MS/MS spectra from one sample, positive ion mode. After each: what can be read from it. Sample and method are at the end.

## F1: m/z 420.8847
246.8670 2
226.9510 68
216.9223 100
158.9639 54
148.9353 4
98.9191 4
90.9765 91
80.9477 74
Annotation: Reads as inorganic or metal-containing ion. (p = 0.80). Elutes at 0.6 min.

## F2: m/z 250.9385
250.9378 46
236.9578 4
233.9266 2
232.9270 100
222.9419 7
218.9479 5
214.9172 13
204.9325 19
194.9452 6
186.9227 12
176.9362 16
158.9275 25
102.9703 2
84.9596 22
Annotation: Reads as inorganic or metal-containing ion. (p = 0.80). Elutes at 0.5 min.

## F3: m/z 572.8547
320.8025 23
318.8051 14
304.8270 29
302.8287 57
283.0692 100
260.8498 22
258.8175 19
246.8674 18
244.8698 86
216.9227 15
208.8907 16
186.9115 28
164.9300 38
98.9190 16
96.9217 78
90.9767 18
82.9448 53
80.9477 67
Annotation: Reads as inorganic or metal-containing ion. (p = 0.65). Elutes at 0.6 min.

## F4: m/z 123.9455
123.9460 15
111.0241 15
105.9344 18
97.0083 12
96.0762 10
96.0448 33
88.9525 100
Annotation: Precursor loses H2O to 105.9344. No formula scored well. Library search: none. Elutes at 0.0 min.

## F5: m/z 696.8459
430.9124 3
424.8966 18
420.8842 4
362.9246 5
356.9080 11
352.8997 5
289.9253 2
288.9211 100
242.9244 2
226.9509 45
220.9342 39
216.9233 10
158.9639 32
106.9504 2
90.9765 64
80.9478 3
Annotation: Reads as inorganic or metal-containing ion. (p = 0.80). Elutes at 0.6 min.

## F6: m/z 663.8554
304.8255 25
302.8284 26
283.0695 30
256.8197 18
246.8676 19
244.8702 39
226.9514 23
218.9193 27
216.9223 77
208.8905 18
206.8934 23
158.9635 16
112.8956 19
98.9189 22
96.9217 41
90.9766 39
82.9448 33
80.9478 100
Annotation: Reads as inorganic or metal-containing ion. (p = 0.65). Elutes at 0.6 min.

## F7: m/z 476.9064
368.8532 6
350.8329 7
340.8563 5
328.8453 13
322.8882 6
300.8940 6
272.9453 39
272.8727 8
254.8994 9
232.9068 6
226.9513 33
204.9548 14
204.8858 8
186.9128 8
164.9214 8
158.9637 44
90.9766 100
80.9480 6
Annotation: Reads as inorganic or metal-containing ion. (p = 0.80). Elutes at 0.6 min.

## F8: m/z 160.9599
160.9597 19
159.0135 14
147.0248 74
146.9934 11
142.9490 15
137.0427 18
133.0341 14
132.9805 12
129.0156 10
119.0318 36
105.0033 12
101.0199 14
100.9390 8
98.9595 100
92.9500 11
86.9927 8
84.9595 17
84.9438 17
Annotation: Precursor loses H2O to 142.9490. No formula scored well. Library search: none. Elutes at 0.5 min.

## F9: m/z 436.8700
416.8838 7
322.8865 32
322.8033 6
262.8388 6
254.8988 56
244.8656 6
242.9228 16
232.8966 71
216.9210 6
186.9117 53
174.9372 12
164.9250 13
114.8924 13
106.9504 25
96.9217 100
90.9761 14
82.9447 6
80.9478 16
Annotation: Reads as inorganic or metal-containing ion. (p = 0.80). Elutes at 0.6 min.

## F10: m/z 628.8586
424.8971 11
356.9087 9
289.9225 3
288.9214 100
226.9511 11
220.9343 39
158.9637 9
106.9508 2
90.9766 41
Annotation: Reads as inorganic or metal-containing ion. (p = 0.80). Elutes at 0.5 min.

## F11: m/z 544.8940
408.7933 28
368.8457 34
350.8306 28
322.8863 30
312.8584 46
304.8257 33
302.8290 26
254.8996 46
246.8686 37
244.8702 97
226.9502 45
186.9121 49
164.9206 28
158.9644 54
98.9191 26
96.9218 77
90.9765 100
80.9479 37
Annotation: Reads as inorganic or metal-containing ion. (p = 0.65). Elutes at 0.6 min.

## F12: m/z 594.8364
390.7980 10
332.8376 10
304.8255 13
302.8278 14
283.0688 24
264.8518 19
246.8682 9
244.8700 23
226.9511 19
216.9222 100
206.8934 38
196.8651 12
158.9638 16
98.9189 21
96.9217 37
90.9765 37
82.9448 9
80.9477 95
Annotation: Reads as inorganic or metal-containing ion. (p = 0.80). Elutes at 0.6 min.

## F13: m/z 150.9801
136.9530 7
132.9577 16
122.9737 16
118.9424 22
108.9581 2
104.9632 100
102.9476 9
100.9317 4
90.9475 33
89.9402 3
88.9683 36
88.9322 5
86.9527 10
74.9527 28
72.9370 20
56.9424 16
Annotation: Reads as inorganic or metal-containing ion. (p = 0.80). Elutes at 0.1 min.

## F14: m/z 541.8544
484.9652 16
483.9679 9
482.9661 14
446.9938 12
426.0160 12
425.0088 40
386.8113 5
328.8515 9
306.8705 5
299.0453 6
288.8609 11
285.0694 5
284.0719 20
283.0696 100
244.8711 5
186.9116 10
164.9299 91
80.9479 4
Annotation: Reads as inorganic or metal-containing ion. (p = 0.65). Elutes at 0.6 min.

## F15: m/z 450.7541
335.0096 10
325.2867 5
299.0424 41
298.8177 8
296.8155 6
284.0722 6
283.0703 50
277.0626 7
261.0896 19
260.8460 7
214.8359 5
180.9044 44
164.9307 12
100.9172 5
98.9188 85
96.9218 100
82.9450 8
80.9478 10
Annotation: Reads as inorganic or metal-containing ion. (p = 0.80). Elutes at 0.6 min.

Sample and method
Species: Mus musculus
MS platform: Q Exactive HF
Material: pancreatic islets
Title: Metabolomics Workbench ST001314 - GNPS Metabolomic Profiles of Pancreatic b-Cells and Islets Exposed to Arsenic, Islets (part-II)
